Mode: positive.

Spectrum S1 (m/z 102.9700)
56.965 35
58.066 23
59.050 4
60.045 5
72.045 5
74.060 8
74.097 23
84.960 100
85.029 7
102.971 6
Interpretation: Precursor loses H2O to 84.960, CH2O2 to 56.965. No confident formula. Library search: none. Retention time: 4.3 min.

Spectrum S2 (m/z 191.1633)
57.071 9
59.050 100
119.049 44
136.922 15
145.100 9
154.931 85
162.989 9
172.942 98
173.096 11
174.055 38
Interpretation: Ion formula probably C10H23O3+. Some main peaks are unassigned, so the spectrum may be mixed. Retention time: 4.3 min.

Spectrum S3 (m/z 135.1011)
59.050 4 C3H7O+ loss of C3H8O2
73.065 100 C4H9O+ (*CCOCC)
74.069 3
89.060 21 C4H9O2+ loss of C2H6O
95.049 6
107.049 13
Interpretation: [M+H]+ of C6H14O3, probably 2-(2-Ethoxyethoxy)ethanol, CCOCCOCCO. Class: Organooxygen compounds. Retention time: 4.4 min.
Possible structures for C6H14O3 [M+H]+ (probability): 2-(2-Ethoxyethoxy)ethanol, CCOCCOCCO: 0.80; none of these: 0.20

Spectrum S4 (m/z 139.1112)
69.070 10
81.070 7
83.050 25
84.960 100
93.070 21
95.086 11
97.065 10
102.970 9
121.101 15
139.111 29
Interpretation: The ion is C9H15O+. Retention time: 4.3 min.

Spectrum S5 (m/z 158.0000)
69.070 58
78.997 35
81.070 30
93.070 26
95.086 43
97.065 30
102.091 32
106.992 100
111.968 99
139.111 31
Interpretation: No confident formula. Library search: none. Retention time: 4.3 min.

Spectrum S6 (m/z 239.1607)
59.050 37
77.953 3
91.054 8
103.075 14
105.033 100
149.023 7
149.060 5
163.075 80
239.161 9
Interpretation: Ion formula probably C12H24NaO3+. Another ion of the same compound would help confirm this. Retention time: 4.3 min.

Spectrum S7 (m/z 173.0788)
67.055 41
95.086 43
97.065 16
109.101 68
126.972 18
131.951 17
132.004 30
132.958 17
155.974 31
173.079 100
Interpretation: No confident formula. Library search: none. Retention time: 4.3 min.

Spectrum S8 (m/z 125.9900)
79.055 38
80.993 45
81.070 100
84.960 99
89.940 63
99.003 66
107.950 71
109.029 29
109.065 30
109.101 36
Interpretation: No confident formula. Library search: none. Retention time: 4.2 min.

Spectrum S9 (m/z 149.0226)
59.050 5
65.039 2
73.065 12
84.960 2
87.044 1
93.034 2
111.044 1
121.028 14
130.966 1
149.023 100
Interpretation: The ion is C8H5O3+. A better scan would help confirm this. Retention time: 4.3 min.

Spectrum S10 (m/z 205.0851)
57.071 12 C4H9+
87.044 19 C4H7O2+
113.964 7
149.023 100 C8H5O3+ loss of C4H8
163.940 19
Interpretation: The ion is C12H13O3+. A better scan would help confirm this. Retention time: 4.4 min.
Possible structures for C12H14O4 [M+H-H2O]+ (probability): Monobutyl phthalate, CCCCOC(=O)c1ccccc1C(=O)O: 0.25; Diethyl phthalate, CCOC(=O)c1ccccc1C(=O)OCC: 0.05; none of these: 0.70

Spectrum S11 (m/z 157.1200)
69.070 94 C5H9+ loss of C4H8O2
78.998 35
81.070 37 C6H9+ loss of C3H8O2
93.070 45 C7H9+ loss of C2H8O2
95.086 36 C7H11+ loss of C2H6O2
97.065 50 C6H9O+ loss of C3H8O
106.992 100
111.968 97
121.101 41 C9H13+ loss of 2 H2O
139.111 50 C9H15O+ loss of H2O
Interpretation: The ion is C9H17O2+. Retention time: 4.4 min.

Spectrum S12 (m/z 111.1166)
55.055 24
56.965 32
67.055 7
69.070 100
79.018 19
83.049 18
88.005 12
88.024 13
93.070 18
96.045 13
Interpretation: The ion is C8H15+. A better scan would help confirm this. Retention time: 4.3 min.

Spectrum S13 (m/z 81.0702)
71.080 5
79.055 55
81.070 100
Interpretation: The ion is C6H9+. A better scan would help confirm this. Retention time: 4.5 min.

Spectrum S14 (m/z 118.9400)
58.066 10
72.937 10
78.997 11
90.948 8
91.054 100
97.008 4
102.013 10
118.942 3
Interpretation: No confident formula. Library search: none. Retention time: 4.3 min.

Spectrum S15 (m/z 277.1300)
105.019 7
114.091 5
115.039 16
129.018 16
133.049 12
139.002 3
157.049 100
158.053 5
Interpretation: Fragments with one fitting formula: 115.039 C5H7O3+, 105.019 C3H5O4+. No confident formula. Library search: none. Retention time: 4.3 min.

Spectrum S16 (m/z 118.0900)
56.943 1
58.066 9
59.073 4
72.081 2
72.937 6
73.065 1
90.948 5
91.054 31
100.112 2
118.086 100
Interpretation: No confident formula. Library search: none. Retention time: 4.4 min.

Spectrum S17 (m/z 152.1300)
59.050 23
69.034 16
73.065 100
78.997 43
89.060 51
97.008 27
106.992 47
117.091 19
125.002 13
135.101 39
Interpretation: No confident formula. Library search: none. Retention time: 4.4 min.

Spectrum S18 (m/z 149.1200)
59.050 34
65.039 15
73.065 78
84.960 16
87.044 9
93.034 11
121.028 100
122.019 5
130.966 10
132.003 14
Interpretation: No confident formula. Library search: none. Retention time: 4.4 min.

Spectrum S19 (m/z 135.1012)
59.050 5 C3H7O+ loss of C3H8O2
73.065 100 C4H9O+ (*CCOCC)
89.060 20 C4H9O2+ loss of C2H6O
95.049 9
107.049 14
Interpretation: [M+H]+ of C6H14O3, probably 2-(2-Ethoxyethoxy)ethanol, CCOCCOCCO. Class: Organooxygen compounds. Retention time: 4.2 min.
Possible structures for C6H14O3 [M+H]+ (probability): 2-(2-Ethoxyethoxy)ethanol, CCOCCOCCO: 0.80; none of these: 0.20

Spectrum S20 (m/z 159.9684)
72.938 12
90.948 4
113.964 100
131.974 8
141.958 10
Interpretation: Reads as inorganic or metal-containing ion. Retention time: 4.4 min.

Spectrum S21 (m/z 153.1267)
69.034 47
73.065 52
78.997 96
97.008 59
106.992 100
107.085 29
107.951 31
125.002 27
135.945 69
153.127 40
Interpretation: Likely formula C10H16O ([M+H]+, ion C10H17O+). Some main peaks are unassigned, so the spectrum may be mixed. Retention time: 4.3 min.

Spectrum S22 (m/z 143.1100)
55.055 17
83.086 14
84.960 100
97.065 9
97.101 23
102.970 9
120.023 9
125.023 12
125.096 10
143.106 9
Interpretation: No confident formula. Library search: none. Retention time: 4.3 min.

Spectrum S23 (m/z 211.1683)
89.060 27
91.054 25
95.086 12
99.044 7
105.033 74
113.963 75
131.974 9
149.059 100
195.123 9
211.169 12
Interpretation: Likely formula C13H22O2 ([M+H]+, ion C13H23O2+). Some main peaks are unassigned, so the spectrum may be mixed. Retention time: 4.4 min.

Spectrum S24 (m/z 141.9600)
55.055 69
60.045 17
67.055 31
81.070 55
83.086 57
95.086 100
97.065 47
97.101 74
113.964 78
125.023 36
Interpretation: No confident formula. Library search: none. Retention time: 4.4 min.

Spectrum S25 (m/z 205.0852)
57.071 12 C4H9+
87.044 19 C4H7O2+
113.964 7
128.951 4
135.945 7
141.958 3
149.023 100 C8H5O3+ loss of C4H8
163.940 18
Interpretation: The ion is C12H13O3+. A better scan would help confirm this. Retention time: 4.3 min.
Possible structures for C12H14O4 [M+H-H2O]+ (probability): Diethyl phthalate, CCOC(=O)c1ccccc1C(=O)OCC: 0.18; Monobutyl phthalate, CCCCOC(=O)c1ccccc1C(=O)O: 0.10; none of these: 0.72

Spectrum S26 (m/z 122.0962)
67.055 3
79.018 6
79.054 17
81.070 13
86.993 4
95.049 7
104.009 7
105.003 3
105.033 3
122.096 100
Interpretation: The ion is C8H12N+. Retention time: 4.2 min.

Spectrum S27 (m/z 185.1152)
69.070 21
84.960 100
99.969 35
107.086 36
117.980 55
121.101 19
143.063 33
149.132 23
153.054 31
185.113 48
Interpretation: Ion formula probably C10H17O3+. A better scan would help confirm this. Some main peaks are unassigned, so the spectrum may be mixed. Retention time: 4.4 min.

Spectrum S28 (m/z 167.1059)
81.070 38 C6H9+ loss of C4H6O2
93.070 36 C7H9+ loss of C3H6O2
95.086 23 C7H11+ loss of C3H4O2
107.086 100 C8H11+ loss of C2H4O2
109.065 30 C7H9O+ loss of C3H6O
109.101 54 C8H13+ loss of C2H2O2
123.117 58 C9H15+ loss of CO2
128.951 19
133.101 25
151.111 28
Interpretation: Likely formula C10H14O2 ([M+H]+, ion C10H15O2+). Retention time: 4.4 min.
Possible structures for C10H14O2 [M+H]+ (probability): Nepetalactone, CC1=COC(=O)C2C(C)CCC12: 0.07; Wine lactone, CC1=CC2OC(=O)C(C)C2CC1: 0.04; none of these: 0.89

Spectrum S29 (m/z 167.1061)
81.070 45 C6H9+ loss of C4H6O2
93.070 44 C7H9+ loss of C3H6O2
95.086 24 C7H11+ loss of C3H4O2
107.086 100 C8H11+ loss of C2H4O2
109.065 38 C7H9O+ loss of C3H6O
109.101 44 C8H13+ loss of C2H2O2
123.116 53 C9H15+ loss of CO2
128.951 20
133.101 29
151.111 31
Interpretation: Likely formula C10H14O2 ([M+H]+, ion C10H15O2+). Retention time: 4.2 min.
Possible structures for C10H14O2 [M+H]+ (probability): Nepetalactone, CC1=COC(=O)C2C(C)CCC12: 0.07; Wine lactone, CC1=CC2OC(=O)C(C)C2CC1: 0.04; none of these: 0.89

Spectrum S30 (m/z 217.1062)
69.070 100 C5H9+
83.049 9 C5H7O+
89.060 16 C4H9O2+
101.060 12 C5H9O2+
111.044 38 C6H7O2+
111.117 63 C8H15+
155.070 79 C8H11O3+ loss of C2H6O2
173.080 66 C8H13O4+ loss of C2H4O
176.984 9
217.105 57 C10H17O5+ (precursor)
Interpretation: Likely formula C10H16O5 ([M+H]+, ion C10H17O5+). Retention time: 4.3 min.
Possible structures (probability): Lactone G (AA-DEG), O=C1CCCCC(=O)OCCOCCO1 as [M+H]+: 0.30; bis(2-hydroxyethyl) hexanedioate, O=C(CCCCC(=O)OCCO)OCCO as [M+H-H2O]+: 0.10; 6-[2-(2-hydroxyethoxy)ethoxy]-6-oxohexanoic acid, O=C(O)CCCCC(=O)OCCOCCO as [M+H-H2O]+: 0.03; none of these: 0.57

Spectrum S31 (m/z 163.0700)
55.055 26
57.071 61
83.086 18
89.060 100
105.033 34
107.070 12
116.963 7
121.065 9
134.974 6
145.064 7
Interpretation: Fragments with one fitting formula: 107.070 C4H11O3+, 89.060 C4H9O2+. No confident formula. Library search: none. Retention time: 4.2 min.

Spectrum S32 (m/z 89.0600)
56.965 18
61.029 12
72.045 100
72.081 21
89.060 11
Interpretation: The ion is C4H9O2+. A better scan would help confirm this. Some main peaks are unassigned, so the spectrum may be mixed. Retention time: 4.3 min.

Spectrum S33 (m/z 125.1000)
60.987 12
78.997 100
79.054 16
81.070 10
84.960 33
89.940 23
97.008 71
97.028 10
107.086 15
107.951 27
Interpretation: No confident formula. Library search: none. Retention time: 4.2 min.

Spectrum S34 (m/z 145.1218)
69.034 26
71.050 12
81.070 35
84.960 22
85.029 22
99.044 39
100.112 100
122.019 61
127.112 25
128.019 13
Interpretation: Likely formula C8H16O2 ([M+H]+, ion C8H17O2+). Some main peaks are unassigned, so the spectrum may be mixed. Retention time: 4.2 min.

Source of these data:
Listed for the study as a whole: Bacteria, Fungi
MS platform: Q Exactive Plus
Material: building material coupon swab
Setting: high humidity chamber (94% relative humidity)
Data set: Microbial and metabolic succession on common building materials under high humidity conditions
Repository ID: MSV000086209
